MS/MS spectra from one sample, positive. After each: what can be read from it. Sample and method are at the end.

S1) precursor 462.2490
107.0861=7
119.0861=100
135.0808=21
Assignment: Low-mass fragments fit 135.0808 C9H11O+, 119.0861 C9H11+, 107.0861 C8H11+. Formula: undetermined. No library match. RT = 13.7 min

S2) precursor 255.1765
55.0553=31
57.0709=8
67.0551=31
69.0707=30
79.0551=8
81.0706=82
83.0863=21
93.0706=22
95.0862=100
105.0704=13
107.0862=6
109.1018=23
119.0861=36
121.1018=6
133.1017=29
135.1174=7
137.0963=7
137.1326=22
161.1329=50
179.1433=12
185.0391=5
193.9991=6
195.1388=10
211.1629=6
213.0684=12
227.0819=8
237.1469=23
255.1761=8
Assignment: Low-mass fragments fit 161.1329 C12H17+, 137.1326 C10H17+, 137.0963 C9H13O+, 135.1174 C10H15+, 133.1017 C10H13+, 121.1018 C9H13+, 119.0861 C9H11+, 109.1018 C8H13+, 107.0862 C8H11+, 105.0704 C8H9+, 95.0862 C7H11+, 93.0706 C7H9+, 81.0706 C6H9+. Formula: undetermined. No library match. RT = 14.0 min

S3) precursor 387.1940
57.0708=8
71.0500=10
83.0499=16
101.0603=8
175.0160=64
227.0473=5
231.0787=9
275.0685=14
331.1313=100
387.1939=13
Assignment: Best ion formula, uncertain: C21H27N2O5+. RT = 14.0 min

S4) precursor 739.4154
70.0660=80 C4H8N+
183.1499=23 C10H19N2O+
206.0562=6 C9H8N3O3+
211.1446=12 C11H19N2O2+
229.1553=100 C11H21N2O3+
273.1353=87 C14H17N4O2+
301.1301=60
372.0359=4
398.1831=23
499.9687=4
657.4741=4
Assignment: Ion C37H55N8O8+, likely [M+H]+ of C37H54N8O8; structure open. (p = 0.80). RT = 13.8 min

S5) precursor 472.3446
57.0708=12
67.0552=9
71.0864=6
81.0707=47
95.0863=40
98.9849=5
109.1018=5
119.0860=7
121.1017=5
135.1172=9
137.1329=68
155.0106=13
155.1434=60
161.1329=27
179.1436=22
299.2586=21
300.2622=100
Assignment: Low-mass fragments fit 161.1329 C12H17+, 155.1434 C10H19O+, 137.1329 C10H17+, 135.1172 C10H15+, 121.1017 C9H13+, 119.0860 C9H11+, 109.1018 C8H13+, 95.0863 C7H11+. Formula: undetermined. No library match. RT = 13.9 min

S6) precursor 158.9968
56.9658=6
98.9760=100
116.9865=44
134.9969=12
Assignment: Likely inorganic or metal-containing ion. (p = 0.80). RT = 14.0 min

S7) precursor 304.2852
56.0504=17 C3H6N+
57.0708=17 C4H9+
58.0661=17 C3H8N+
60.0453=3 C2H6NO+
71.0864=15 C5H11+
74.0609=28 C3H8NO+
85.1018=4 C6H13+
86.0609=7 C4H8NO+
118.0866=3 C5H12NO2+
122.0817=58 C4H12NO3+
256.2642=3 C16H34NO+
304.2853=100 C17H38NO3+ (precursor)
Assignment: Tentatively N,N-bis(2-hydroxyethyl)tridecan-1-amine oxide, CCCCCCCCCCCCC[N+]([O-])(CCO)CCO or a related isomer (C17H37NO3, [M+H]+). (p = 0.51). RT = 14.0 min.
Ranked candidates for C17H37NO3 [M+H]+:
- N,N-bis(2-hydroxyethyl)tridecan-1-amine oxide, CCCCCCCCCCCCC[N+]([O-])(CCO)CCO (51%)
- CCCCCCCCCCCC(C)[N+]([O-])(CCO)CCO (in silico) (3%)
- none of these (46%)

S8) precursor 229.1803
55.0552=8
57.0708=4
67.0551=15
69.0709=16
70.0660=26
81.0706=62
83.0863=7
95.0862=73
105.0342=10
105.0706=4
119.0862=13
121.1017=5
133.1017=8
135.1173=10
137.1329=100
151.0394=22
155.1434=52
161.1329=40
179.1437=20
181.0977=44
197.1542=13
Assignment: Losses from the precursor: CH4O to 197.1542. Low-mass fragments fit 155.1434 C10H19O+, 137.1329 C10H17+, 95.0862 C7H11+, 83.0863 C6H11+, 81.0706 C6H9+. Formula: undetermined. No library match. RT = 13.9 min

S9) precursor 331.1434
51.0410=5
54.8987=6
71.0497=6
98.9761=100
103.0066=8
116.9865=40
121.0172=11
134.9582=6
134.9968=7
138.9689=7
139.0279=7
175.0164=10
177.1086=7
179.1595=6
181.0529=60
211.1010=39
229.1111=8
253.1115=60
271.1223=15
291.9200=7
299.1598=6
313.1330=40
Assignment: Losses from the precursor: H2O to 313.1330, C2H4O2 to 271.1223. Low-mass fragments fit 71.0497 C4H7O+. Formula: undetermined. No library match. RT = 14.0 min

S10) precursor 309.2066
55.0188=4 C3H3O+
57.0708=12 C4H9+
85.0292=50 C4H5O2+
87.0449=12 C4H7O2+
115.0396=100 C5H7O3+
133.1017=13 C10H13+
137.0602=4 C8H9O2+
147.1172=6 C11H15+
161.0964=7 C11H13O+
165.0550=9 C9H9O3+
175.1123=25 C12H15O+
177.1281=6 C12H17O+
193.1230=21 C12H17O2+
197.0814=7 C10H13O4+
203.1074=13
221.1178=77 C13H17O3+
253.1440=30 C14H21O4+
259.1704=5 C17H23O2+
277.1802=5 C17H25O3+
309.2064=14 C18H29O4+ (precursor)
Assignment: Ion C18H29O4+, likely [M+H]+ of C18H28O4; structure open. (p = 0.83). RT = 13.8 min

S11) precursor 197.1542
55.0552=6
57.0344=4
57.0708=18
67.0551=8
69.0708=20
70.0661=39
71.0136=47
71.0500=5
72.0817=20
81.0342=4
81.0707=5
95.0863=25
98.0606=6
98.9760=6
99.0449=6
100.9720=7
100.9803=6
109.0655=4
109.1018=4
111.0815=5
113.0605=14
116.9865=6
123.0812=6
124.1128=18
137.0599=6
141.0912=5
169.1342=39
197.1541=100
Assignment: Losses from the precursor: C4H8 to 141.0912. Low-mass fragments fit 169.1342 C9H17N2O+, 141.0912 C8H13O2+, 124.1128 C8H14N+, 123.0812 C8H11O+, 113.0605 C6H9O2+, 109.1018 C8H13+, 109.0655 C7H9O+, 99.0449 C5H7O2+, 95.0863 C7H11+, 81.0342 C5H5O+. Formula: undetermined. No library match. RT = 13.8 min

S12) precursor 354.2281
85.0292=92 C4H5O2+
103.0760=39 C5H11O2+
175.1123=21 C12H15O+
203.1072=12
221.1178=100 C13H17O3+
255.0770=4
277.1804=21 C17H25O3+
Assignment: Best ion formula, uncertain: C19H32NO5+. (p = 0.80). RT = 13.7 min

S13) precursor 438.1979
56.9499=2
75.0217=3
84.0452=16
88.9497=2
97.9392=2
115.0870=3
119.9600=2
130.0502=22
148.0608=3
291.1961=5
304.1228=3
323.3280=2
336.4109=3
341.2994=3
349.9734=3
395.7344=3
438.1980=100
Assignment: Low-mass fragments fit 148.0608 C5H10NO4+, 130.0502 C5H8NO3+, 115.0870 C5H11N2O+. Formula: undetermined. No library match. RT = 13.8 min

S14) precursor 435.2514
57.0344=17 C3H5O+
57.0708=20 C4H9+
67.0551=7 C5H7+
69.0709=5 C5H9+
71.0865=19 C5H11+
81.0706=24 C6H9+
83.0862=4 C6H11+
85.1019=17 C6H13+
95.0862=23 C7H11+
97.1019=5 C7H13+
98.9849=44 H4O4P+
111.1174=5 C8H15+
123.1174=6 C9H15+
137.0002=90 C3H6O4P+
155.0108=100 C3H8O5P+
193.0266=16 C6H10O5P+
211.0373=20 C6H12O6P+
221.1726=5
299.2589=72 C18H35O3+
435.2520=70 C21H40O7P+ (precursor)
Assignment: A weak lead: LPG 15:0, C21H43O9P, [M+H-2H2O]+. (p = 0.64). RT = 13.9 min

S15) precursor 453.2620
57.0344=4 C3H5O+
57.0708=13 C4H9+
69.0708=9 C5H9+
71.0864=11 C5H11+
81.0707=9 C6H9+
83.0863=6 C6H11+
85.1019=7 C6H13+
95.0862=15 C7H11+
97.1019=6 C7H13+
98.9849=12 H4O4P+
109.1018=9 C8H13+
111.1175=4 C8H15+
123.1174=5 C9H15+
155.0108=46 C3H8O5P+
299.2588=100 C18H35O3+
435.2519=11 C21H40O7P+
Assignment: Best ion formula, uncertain: C21H42O8P+. Likely class: Glycerophospholipids. (p = 0.70). RT = 13.7 min

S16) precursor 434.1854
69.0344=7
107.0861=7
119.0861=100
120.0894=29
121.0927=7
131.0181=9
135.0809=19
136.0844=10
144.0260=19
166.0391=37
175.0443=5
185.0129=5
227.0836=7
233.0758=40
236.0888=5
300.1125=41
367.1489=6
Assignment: Low-mass fragments fit 135.0809 C9H11O+, 119.0861 C9H11+, 107.0861 C8H11+. Formula: undetermined. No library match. RT = 13.7 min

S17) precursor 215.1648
67.0550=20 C5H7+
69.0708=7 C5H9+
71.0865=5 C5H11+
81.0707=92 C6H9+
95.0862=100 C7H11+
123.0808=5
137.1329=91 C10H17+
155.1434=67 C10H19O+
161.1330=7 C12H17+
187.1231=6
198.0793=19
Assignment: Ion C12H23O3+, likely [M+H]+ of C12H22O3; structure open. (p = 0.95). RT = 13.8 min

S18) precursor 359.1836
83.0111=4 C2H4NaO2+
299.1626=100 C17H24NaO3+
317.1730=21 C17H26NaO4+
359.1840=56 C19H28NaO5+ (precursor)
Assignment: Ion C19H28NaO5+, likely [M+Na]+ of C19H28O5; structure open. (p = 0.85). RT = 13.8 min

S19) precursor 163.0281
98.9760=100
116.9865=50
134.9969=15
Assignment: Likely inorganic or metal-containing ion. (p = 0.80). RT = 13.7 min

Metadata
Sample origin: Pseudomonas vranovensis
Mass spectrometer: Q Exactive
Preparation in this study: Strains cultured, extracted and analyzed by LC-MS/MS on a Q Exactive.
Strain: T-26
Data set: Tiny Earth JGI strains Batch 1
